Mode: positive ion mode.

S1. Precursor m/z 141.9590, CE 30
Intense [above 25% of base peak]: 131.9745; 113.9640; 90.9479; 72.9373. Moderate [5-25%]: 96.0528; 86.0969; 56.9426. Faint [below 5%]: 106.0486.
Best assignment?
Likely inorganic or metal-containing ion. Elutes at 758 s.

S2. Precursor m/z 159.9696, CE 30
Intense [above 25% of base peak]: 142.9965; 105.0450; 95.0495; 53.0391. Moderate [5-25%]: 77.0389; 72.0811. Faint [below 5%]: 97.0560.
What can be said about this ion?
Formula: undetermined. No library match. Elutes at 757 s.

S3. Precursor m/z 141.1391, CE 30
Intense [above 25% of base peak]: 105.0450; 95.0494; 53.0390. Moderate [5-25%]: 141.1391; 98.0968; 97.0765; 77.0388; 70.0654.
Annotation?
C8H17N2+; most likely C8H16N2 as [M+H]+. No structure assigned. Some main peaks are unassigned, so the spectrum may be mixed. The spectrum may be mixed. Elutes at 758 s.

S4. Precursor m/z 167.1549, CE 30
Intense [above 25% of base peak]: 167.1548 [C10H19N2+ (precursor)]. Moderate [5-25%]: 125.1079 [C7H13N2+ loss of C3H6]; 84.9601. Faint [below 5%]: 152.1325; 139.1239 [C8H15N2+ loss of C2H4]; 124.1124 [C8H14N+ loss of C2H5N]; 102.9702; 57.0133.
Which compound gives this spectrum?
The ion is C10H19N2+. A better scan would help confirm this. Elutes at 756 s.

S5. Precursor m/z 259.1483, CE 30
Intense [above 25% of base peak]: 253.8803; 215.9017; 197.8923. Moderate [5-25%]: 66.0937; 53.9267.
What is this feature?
Likely inorganic or metal-containing ion. A better scan would help confirm this. Elutes at 757 s.

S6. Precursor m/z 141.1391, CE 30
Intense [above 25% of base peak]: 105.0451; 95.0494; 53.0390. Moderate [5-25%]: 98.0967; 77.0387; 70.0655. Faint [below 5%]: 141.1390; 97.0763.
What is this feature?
C8H17N2+; most likely C8H16N2 as [M+H]+. No structure assigned. Some main peaks are unassigned, so the spectrum may be mixed. The spectrum may be mixed. Elutes at 755 s.

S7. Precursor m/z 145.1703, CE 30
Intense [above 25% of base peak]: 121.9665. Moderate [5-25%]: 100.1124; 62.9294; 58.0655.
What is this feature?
Best ion formula, uncertain: C8H21N2+. Some main peaks are unassigned, so the spectrum may be mixed. The spectrum may be mixed. Elutes at 759 s.

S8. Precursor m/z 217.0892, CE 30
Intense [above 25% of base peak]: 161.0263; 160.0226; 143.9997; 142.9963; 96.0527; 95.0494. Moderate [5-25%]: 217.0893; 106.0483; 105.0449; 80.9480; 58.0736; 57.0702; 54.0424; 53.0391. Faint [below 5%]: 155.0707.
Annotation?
Probably not a sample metabolite as such: magnesium adduct ion, MgC4H16N3O4Na+. Elutes at 757 s.

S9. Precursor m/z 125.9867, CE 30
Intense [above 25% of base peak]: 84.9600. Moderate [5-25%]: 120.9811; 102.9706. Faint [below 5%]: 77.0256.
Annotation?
Probably not a sample metabolite as such: calcium adduct ion, CaC3H4NO2+. Elutes at 755 s.

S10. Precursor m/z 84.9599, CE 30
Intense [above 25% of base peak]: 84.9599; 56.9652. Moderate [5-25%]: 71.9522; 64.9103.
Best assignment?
Likely inorganic or metal-containing ion. A better scan would help confirm this. Elutes at 760 s.

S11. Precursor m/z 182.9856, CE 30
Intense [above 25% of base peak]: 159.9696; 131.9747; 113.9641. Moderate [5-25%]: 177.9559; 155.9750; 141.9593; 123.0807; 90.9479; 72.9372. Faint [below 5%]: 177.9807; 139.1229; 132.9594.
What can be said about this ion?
Likely inorganic or metal-containing ion. Elutes at 759 s.

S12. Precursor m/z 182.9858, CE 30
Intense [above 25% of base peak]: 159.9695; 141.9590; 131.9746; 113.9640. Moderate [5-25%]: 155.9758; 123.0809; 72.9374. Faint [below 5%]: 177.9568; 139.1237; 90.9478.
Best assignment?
Likely inorganic or metal-containing ion. Elutes at 756 s.

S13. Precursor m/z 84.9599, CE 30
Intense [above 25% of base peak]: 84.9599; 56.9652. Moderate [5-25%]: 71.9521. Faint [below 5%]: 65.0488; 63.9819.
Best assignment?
Likely inorganic or metal-containing ion. A better scan would help confirm this. Elutes at 757 s.

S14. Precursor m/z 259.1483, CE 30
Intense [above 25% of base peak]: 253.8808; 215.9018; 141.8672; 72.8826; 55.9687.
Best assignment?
Likely inorganic or metal-containing ion. A better scan would help confirm this. Elutes at 760 s.

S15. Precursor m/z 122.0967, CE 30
Intense [above 25% of base peak]: 122.0968 [C8H12N+ (precursor)]. Faint [below 5%]: 81.0698 [C6H9+ loss of C2H3N]; 79.0543 [C6H7+ loss of C2H5N].
Annotation?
The ion is C8H12N+. A better scan would help confirm this. Elutes at 760 s.

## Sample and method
Source: Homo sapiens
MS platform: Thermo Q Exactive Plus Orbitrap
This injection: method: HILIC, positive mode; material: jejunum lumen supernatant; time: time point 1; factor: Time point 1
Title: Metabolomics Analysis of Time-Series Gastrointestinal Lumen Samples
